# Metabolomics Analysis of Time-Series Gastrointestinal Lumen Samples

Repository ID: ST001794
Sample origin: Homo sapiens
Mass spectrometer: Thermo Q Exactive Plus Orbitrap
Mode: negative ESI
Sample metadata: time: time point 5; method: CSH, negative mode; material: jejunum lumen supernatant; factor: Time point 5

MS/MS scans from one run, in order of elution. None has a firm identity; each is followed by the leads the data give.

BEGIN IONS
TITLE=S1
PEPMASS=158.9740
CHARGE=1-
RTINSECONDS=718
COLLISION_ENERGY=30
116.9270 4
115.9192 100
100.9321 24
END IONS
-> Likely inorganic or metal-containing ion.

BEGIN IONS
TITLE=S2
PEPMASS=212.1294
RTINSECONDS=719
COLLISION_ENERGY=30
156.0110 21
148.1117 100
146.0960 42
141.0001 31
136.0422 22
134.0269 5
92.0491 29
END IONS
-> Unassigned. The spectrum may be mixed.

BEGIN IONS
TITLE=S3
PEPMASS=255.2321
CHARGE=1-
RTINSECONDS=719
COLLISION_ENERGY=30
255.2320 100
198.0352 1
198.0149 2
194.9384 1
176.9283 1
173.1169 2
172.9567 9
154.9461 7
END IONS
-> Tentative composition C16H31O2-.

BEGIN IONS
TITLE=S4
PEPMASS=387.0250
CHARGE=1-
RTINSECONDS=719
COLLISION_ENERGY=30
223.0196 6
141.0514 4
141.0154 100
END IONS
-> Probably not a sample metabolite as such: salt cluster ion, C10H15O10Na4-.

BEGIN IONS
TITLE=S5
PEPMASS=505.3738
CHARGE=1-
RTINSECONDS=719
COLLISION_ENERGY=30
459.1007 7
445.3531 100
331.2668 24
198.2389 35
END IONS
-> Tentative composition C27H53O8-.
Peak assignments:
- 445.3531 C25H49O6-

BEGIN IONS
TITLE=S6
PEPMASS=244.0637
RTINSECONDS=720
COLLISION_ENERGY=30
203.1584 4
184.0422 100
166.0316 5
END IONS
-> Tentative composition C10H14NO4S-.
Peak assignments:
- 166.0316 C8H8NOS-
- 184.0422 C8H10NO2S-

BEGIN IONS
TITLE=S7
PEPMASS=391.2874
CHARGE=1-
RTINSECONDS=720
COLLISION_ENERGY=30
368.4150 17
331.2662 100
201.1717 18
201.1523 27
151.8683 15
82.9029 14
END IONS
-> Candidate ion formulas, none certain: C21H43O4S-, score 0.14. Losses from the precursor: C2H4O2 to 331.2662.

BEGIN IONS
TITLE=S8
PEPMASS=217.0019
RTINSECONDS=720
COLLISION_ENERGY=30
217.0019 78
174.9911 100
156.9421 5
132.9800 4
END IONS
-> Candidate ion formulas, none certain: C7H6ClN2O4-, score 0.13. Losses from the precursor: C2H2O to 174.9911.
